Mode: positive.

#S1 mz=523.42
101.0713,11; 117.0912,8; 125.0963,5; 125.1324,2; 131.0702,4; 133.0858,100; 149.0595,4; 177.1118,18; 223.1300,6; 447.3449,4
By mass alone: 133.0858 C6H13O3+, 125.0963 C8H13O+, 117.0912 C6H13O2+, 101.0713 C4H9N2O+. Possible markers: 133.0858 (polyethylene glycol unit). No confident formula. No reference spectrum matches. Retention 6.1 min.

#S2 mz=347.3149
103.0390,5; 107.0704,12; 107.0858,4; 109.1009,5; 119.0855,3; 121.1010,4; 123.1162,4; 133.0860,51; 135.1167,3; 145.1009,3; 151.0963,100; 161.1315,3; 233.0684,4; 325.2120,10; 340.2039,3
By mass alone: 133.0860 C6H13O3+, 107.0704 C4H11O3+, 103.0390 C4H7O3+. Possible markers: 133.0860 (polyethylene glycol unit). No confident formula. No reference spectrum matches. Retention 6.2 min.

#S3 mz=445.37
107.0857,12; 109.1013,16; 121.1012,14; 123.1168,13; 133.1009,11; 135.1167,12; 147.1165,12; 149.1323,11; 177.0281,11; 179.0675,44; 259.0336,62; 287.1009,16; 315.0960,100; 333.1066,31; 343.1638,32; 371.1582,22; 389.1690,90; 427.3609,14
By mass alone: 149.1323 C11H17+, 147.1165 C11H15+, 135.1167 C10H15+, 133.1009 C10H13+, 123.1168 C9H15+, 109.1013 C8H13+, 107.0857 C8H11+. No confident formula. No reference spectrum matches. Retention 6.2 min.

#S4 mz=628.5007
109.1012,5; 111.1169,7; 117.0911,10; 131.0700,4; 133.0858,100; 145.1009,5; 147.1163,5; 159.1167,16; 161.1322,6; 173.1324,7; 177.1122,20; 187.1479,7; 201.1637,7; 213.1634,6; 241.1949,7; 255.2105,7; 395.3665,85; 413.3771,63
By mass alone: 173.1324 C13H17+, 161.1322 C12H17+, 159.1167 C12H15+, 147.1163 C11H15+, 133.0858 C6H13O3+, 117.0911 C6H13O2+, 111.1169 C8H15+, 109.1012 C8H13+. Possible markers: 133.0858 (polyethylene glycol unit). No confident formula. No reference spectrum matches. Retention 6.2 min.

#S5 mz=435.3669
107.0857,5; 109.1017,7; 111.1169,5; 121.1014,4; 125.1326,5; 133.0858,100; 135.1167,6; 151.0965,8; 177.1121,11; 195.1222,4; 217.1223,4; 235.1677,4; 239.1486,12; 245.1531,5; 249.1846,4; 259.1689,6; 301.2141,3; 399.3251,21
By mass alone: 151.0965 C6H15O4+, 135.1167 C10H15+, 133.0858 C6H13O3+, 109.1017 C8H13+. Possible markers: 133.0858 (polyethylene glycol unit). No confident formula. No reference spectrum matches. Retention 6.2 min.

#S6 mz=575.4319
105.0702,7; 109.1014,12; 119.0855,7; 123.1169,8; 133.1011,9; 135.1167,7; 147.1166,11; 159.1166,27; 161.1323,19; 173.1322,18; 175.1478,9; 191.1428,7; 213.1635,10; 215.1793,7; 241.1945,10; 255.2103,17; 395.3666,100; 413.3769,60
By mass alone: 173.1322 C13H17+, 161.1323 C12H17+, 159.1166 C12H15+, 147.1166 C11H15+, 135.1167 C10H15+, 133.1011 C10H13+, 123.1169 C9H15+, 119.0855 C9H11+, 109.1014 C8H13+, 105.0702 C8H9+. No confident formula. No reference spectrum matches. Retention 6.2 min.

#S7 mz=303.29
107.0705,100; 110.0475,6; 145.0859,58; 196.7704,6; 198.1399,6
By mass alone: 107.0705 C4H11O3+. No confident formula. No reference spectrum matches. Retention 6.2 min.

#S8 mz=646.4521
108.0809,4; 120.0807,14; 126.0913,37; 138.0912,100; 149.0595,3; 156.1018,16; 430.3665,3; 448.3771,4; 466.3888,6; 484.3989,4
By mass alone: 156.1018 C8H14NO2+, 138.0912 C8H12NO+, 126.0913 C7H12NO+, 120.0807 C8H10N+. No confident formula. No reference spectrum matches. Retention 6.2 min.

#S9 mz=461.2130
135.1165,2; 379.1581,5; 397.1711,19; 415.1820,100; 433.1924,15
No confident formula. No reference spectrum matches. Retention 6.2 min.

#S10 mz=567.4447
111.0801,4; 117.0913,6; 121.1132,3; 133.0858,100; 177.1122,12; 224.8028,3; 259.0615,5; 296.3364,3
By mass alone: 133.0858 C6H13O3+, 117.0913 C6H13O2+. Possible markers: 133.0858 (polyethylene glycol unit). No confident formula. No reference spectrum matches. Retention 6.3 min.

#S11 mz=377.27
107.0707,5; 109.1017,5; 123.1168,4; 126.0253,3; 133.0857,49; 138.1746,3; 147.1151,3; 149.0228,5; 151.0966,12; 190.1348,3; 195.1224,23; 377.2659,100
By mass alone: 133.0857 C6H13O3+, 123.1168 C9H15+, 109.1017 C8H13+, 107.0707 C4H11O3+. Possible markers: 133.0857 (polyethylene glycol unit). No confident formula. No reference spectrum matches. Retention 6.3 min.

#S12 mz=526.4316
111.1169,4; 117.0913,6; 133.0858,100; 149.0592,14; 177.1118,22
By mass alone: 133.0858 C6H13O3+, 117.0913 C6H13O2+. Possible markers: 133.0858 (polyethylene glycol unit). No confident formula. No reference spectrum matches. Retention 6.3 min.

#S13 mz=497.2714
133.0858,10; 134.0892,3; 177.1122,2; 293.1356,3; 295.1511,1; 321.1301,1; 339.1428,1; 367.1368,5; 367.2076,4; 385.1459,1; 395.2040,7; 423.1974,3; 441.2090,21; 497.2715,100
By mass alone: 133.0858 C6H13O3+. Possible markers: 133.0858 (polyethylene glycol unit). No confident formula. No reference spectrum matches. Retention 6.3 min.

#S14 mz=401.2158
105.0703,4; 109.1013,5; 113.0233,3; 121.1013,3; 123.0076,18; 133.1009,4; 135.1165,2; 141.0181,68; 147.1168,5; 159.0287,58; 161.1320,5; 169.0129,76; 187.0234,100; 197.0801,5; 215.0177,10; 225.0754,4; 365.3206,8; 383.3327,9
By mass alone: 109.1013 C8H13+. No confident formula. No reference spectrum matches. Retention 6.3 min.

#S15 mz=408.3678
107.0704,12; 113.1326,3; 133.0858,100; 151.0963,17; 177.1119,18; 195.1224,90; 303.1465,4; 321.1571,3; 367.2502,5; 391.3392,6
By mass alone: 133.0858 C6H13O3+, 107.0704 C4H11O3+. Possible markers: 133.0858 (polyethylene glycol unit). No confident formula. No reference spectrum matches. Retention 6.3 min.

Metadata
Organisms in the study include: Homo sapiens, Felis catus
Mass spectrometer: qExactive
Preparation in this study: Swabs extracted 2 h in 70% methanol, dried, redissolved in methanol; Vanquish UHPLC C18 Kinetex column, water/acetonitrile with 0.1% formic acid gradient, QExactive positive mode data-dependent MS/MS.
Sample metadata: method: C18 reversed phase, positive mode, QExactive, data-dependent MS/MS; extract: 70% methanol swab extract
Data set: Fermentation Festival Samples GNPS
MassIVE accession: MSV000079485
